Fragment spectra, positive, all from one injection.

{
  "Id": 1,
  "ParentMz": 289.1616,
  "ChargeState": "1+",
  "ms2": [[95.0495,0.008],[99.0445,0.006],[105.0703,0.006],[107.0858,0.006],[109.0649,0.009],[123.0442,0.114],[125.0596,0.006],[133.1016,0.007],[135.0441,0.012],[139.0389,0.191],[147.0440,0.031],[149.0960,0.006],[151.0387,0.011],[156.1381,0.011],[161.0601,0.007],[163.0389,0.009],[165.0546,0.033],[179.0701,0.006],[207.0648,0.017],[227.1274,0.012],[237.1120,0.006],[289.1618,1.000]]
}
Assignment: Best ion formula, uncertain: C12H26NaO6+. This ion alone may not settle the call. Elutes at 114 s.

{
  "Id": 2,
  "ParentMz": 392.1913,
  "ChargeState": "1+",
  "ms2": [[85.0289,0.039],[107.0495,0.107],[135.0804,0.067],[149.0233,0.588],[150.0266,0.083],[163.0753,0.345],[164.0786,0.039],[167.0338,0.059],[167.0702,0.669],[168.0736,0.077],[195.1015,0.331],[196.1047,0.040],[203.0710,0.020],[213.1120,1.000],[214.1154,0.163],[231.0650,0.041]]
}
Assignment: [M+NH4]+ of C17H26O9; a weak lead is Dihydrosyringin, COc1cc(CCCO)cc(OC)c1OC1OC(CO)C(O)C(O)C1O or something close to it. Likely class: Organooxygen compounds. Estimated probability 0.62. Elutes at 110 s.
Structure candidates for C17H26O9 [M+NH4]+, most likely first: Dihydrosyringin, COc1cc(CCCO)cc(OC)c1OC1OC(CO)C(O)C(O)C1O, p=0.62; something else, p=0.38
Annotated peaks: 107.0495: C7H7O+; 149.0233: C8H5O3+; 163.0753: C10H11O2+; 167.0338: C8H7O4+; 167.0702: C9H11O3+; 195.1015: C11H15O3+; 213.1120: C11H17O4+

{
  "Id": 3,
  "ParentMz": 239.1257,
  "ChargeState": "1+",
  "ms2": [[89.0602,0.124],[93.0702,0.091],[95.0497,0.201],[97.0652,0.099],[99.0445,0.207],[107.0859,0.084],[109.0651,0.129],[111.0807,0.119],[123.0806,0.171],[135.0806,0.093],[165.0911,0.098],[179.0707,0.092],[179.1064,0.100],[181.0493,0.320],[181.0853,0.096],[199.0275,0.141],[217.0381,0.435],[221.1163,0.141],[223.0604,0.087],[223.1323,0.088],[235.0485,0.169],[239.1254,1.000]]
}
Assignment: Best ion formula, uncertain: C11H20NaO4+. The call may need more than this one scan. Estimated probability 0.66. Elutes at 109 s.
Annotated peaks: 89.0602: C4H9O2+; 93.0702: C7H9+; 95.0497: C6H7O+; 97.0652: C6H9O+; 99.0445: C5H7O2+; 107.0859: C8H11+; 109.0651: C7H9O+; 111.0807: C7H11O+; 165.0911: C10H13O2+ loss of CH7NaO2; 179.1064: C11H15O2+ loss of H5NaO2; 239.1254: C11H20NaO4+ (precursor)

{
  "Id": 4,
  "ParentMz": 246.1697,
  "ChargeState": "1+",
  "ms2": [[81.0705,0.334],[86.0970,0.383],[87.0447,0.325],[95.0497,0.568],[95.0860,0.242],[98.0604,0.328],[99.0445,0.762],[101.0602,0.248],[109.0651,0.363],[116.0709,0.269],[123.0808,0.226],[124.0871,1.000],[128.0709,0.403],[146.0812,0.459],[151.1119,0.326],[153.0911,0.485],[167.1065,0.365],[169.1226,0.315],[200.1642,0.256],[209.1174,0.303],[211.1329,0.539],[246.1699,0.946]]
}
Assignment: Composition C12H24NO4+; not identified further. Estimated probability 0.99. Elutes at 120 s.
Annotated peaks: 81.0705: C6H9+; 86.0970: C5H12N+; 87.0447: C4H7O2+; 95.0497: C6H7O+; 95.0860: C7H11+; 98.0604: C5H8NO+; 99.0445: C5H7O2+; 101.0602: C5H9O2+; 109.0651: C7H9O+; 116.0709: C5H10NO2+; 128.0709: C6H10NO2+; 146.0812: C6H12NO3+; 151.1119: C10H15O+ loss of C2H9NO3; 153.0911: C9H13O2+ loss of C3H11NO2; 167.1065: C10H15O2+ loss of C2H9NO2; 169.1226: C10H17O2+ loss of C2H7NO2; 200.1642: C11H22NO2+ loss of CH2O2; 211.1329: C12H19O3+ loss of H2O + NH3; 246.1699: C12H24NO4+ (precursor)

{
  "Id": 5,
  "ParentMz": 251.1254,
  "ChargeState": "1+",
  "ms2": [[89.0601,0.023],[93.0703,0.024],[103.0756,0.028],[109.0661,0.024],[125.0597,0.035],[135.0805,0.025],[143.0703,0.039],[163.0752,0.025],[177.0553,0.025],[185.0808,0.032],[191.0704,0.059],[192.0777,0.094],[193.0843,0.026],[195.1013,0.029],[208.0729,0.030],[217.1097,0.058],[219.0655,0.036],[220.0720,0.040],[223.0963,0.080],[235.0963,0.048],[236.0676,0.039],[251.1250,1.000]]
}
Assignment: Ion C12H20NaO4+, likely [M+Na]+ of C12H20O4; structure open. Elutes at 110 s.

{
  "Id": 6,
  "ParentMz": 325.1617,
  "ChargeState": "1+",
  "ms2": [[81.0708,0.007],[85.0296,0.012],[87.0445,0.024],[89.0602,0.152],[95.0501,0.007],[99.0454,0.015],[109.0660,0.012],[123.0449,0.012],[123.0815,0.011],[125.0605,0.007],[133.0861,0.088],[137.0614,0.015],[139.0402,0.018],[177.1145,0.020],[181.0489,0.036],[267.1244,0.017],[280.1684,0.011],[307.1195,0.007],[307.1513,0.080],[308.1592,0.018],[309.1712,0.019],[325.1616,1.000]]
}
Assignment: Ion C15H26NaO6+, likely [M+Na]+ of C15H26O6; structure open. Estimated probability 0.80. Elutes at 109 s.
Annotated peaks: 81.0708: C6H9+; 85.0296: C4H5O2+; 87.0445: C4H7O2+; 89.0602: C4H9O2+; 95.0501: C6H7O+; 123.0449: C7H7O2+; 125.0605: C7H9O2+; 133.0861: C6H13O3+; 139.0402: C7H7O3+; 307.1513: C15H24NaO5+ loss of H2O; 325.1616: C15H26NaO6+ (precursor)

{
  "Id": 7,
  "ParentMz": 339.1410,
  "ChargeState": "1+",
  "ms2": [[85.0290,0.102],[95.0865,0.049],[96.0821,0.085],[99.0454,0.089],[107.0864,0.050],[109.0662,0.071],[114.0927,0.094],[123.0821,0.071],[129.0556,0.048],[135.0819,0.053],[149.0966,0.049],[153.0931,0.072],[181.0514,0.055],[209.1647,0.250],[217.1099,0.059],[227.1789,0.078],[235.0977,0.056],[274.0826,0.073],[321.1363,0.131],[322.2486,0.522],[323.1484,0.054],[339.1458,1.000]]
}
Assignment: Fragments with one fitting formula: 149.0966 C10H13O+, 107.0864 C8H11+, 85.0290 C4H5O2+. Formula: undetermined. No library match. Elutes at 120 s.

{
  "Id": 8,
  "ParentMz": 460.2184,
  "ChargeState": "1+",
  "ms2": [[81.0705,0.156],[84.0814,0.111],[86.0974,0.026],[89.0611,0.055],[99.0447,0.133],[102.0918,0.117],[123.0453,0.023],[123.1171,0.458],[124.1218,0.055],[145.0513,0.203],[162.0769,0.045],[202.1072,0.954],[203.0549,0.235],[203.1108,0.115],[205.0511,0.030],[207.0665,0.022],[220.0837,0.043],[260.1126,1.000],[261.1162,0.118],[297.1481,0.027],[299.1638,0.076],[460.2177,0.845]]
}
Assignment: Best ion formula, uncertain: C21H34NO10+. Estimated probability 0.58. Elutes at 119 s.
Structure candidates for C21H33NO10 [M+H]+, most likely first: CC1(C)CC(OC(=O)CCC(=O)O)CC(C)(C)N1CCOC(=O)CCC(=O)OCC(=O)O (in silico), p=0.11; something else, p=0.89
Annotated peaks: 81.0705: C6H9+; 84.0814: C5H10N+; 99.0447: C5H7O2+; 102.0918: C5H12NO+; 123.1171: C9H15+; 162.0769: C6H12NO4+; 202.1072: C9H16NO4+; 203.0549: C8H11O6+; 260.1126: C11H18NO6+; 299.1638: C19H23O3+; 460.2177: C21H34NO10+ (precursor)

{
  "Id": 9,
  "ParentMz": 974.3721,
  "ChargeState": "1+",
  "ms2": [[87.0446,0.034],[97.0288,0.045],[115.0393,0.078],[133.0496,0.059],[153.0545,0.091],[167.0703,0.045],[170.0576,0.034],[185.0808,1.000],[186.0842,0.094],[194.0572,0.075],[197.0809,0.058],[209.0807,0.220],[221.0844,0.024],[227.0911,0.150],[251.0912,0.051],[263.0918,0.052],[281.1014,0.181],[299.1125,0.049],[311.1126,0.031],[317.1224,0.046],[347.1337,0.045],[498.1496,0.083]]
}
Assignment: Best ion formula, uncertain: C40H64NO26+. Estimated probability 0.67. Elutes at 113 s.
Annotated peaks: 97.0288: C5H5O2+; 115.0393: C5H7O3+; 133.0496: C5H9O4+; 153.0545: C8H9O3+; 167.0703: C9H11O3+; 185.0808: C9H13O4+; 197.0809: C10H13O4+; 209.0807: C11H13O4+; 227.0911: C11H15O5+; 251.0912: C13H15O5+; 263.0918: C14H15O5+; 299.1125: C14H19O7+; 347.1337: C15H23O9+; 498.1496: C36H20NO2+

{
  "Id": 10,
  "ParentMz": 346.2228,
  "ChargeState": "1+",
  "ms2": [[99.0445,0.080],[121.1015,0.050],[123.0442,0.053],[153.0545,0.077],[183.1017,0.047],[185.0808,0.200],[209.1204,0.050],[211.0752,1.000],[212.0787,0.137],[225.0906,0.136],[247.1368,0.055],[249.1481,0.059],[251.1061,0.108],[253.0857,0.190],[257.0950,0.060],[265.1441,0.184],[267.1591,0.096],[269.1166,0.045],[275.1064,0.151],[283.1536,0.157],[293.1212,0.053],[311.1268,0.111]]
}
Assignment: Fragments with one fitting formula: 123.0442 C7H7O2+, 99.0445 C5H7O2+. Formula: undetermined. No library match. Elutes at 121 s.

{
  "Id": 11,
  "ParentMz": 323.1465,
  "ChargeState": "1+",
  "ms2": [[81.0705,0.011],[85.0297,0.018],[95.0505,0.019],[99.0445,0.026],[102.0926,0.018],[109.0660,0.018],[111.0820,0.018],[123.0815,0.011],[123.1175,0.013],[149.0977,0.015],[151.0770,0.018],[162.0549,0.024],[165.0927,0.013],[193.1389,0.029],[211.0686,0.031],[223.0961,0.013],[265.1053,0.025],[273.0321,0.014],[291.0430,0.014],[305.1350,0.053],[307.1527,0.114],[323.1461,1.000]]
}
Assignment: Best ion formula, uncertain: C15H24NaO6+. Elutes at 118 s.

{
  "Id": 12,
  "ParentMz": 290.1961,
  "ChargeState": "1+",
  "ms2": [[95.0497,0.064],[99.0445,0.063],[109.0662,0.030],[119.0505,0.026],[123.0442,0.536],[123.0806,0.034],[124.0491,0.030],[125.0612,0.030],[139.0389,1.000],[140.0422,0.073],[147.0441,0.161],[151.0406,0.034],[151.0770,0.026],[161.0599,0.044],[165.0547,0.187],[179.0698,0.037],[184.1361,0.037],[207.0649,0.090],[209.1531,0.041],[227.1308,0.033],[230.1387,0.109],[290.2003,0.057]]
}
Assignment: Best ion formula, uncertain: C14H28NO5+. A better scan would help confirm this. Estimated probability 0.70. Elutes at 119 s.
Annotated peaks: 95.0497: C6H7O+; 99.0445: C5H7O2+; 123.0442: C7H7O2+; 139.0389: C7H7O3+; 147.0441: C9H7O2+; 209.1531: C13H21O2+ loss of CH7NO3; 230.1387: C11H20NO4+ loss of C3H8O

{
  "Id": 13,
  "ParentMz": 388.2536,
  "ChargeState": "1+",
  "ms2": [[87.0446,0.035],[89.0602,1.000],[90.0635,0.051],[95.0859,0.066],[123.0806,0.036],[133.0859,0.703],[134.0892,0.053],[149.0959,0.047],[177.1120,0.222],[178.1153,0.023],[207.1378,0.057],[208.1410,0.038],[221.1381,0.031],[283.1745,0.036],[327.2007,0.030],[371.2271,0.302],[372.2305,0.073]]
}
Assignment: [M+NH4]+ of C16H34O9, probably Octaethylene glycol, OCCOCCOCCOCCOCCOCCOCCOCCO. Likely class: Organooxygen compounds. Estimated probability 0.89. Elutes at 122 s.
Structure candidates for C16H34O9 [M+NH4]+, most likely first: Octaethylene glycol, OCCOCCOCCOCCOCCOCCOCCOCCO, p=0.89; something else, p=0.11
Annotated peaks: 89.0602: C4H9O2+; 95.0859: C7H11+; 133.0859: C6H13O3+; 149.0959: C10H13O+; 177.1120: C8H17O4+; 207.1378: C13H19O2+; 371.2271: C16H35O9+ loss of NH3

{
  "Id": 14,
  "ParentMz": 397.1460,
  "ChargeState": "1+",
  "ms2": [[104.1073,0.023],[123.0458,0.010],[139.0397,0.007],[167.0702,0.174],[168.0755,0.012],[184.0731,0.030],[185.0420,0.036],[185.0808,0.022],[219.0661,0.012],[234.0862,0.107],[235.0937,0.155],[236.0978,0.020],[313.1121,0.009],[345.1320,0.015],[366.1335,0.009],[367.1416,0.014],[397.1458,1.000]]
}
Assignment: Ion C17H26NaO9+, likely [M+Na]+ of C17H26O9; structure open. Estimated probability 0.78. Elutes at 109 s.
Structure candidates for C17H26O9 [M+Na]+, most likely first: Dihydrosyringin, COc1cc(CCCO)cc(OC)c1OC1OC(CO)C(O)C(O)C1O, p=0.25; something else, p=0.75
Annotated peaks: 139.0397: C7H7O3+; 167.0702: C9H11O3+; 184.0731: C9H12O4+•; 185.0420: C6H10NaO5+; 185.0808: C9H13O4+; 234.0862: C11H15NaO4+•; 235.0937: C11H16NaO4+; 397.1458: C17H26NaO9+ (precursor)

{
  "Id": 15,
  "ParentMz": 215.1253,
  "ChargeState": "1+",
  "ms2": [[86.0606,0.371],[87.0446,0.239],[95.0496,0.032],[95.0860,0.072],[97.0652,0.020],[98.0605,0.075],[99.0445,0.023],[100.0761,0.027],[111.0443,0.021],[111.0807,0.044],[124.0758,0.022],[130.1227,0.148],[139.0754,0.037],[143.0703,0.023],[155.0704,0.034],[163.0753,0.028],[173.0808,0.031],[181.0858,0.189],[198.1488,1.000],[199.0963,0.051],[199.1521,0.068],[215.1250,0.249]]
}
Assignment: Best ion formula, uncertain: C9H20NaO4+. This ion alone may not settle the call. Much of the strong signal is not assigned to this ion. Elutes at 114 s.

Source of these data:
Source given for the study: environmental samples
Acquired on: Q Exactive
Preparation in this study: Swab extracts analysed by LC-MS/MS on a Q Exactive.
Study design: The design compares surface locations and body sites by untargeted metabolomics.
Area: passenger
Material: car surface swab
Project: MS Human habitat Group 3
Keywords: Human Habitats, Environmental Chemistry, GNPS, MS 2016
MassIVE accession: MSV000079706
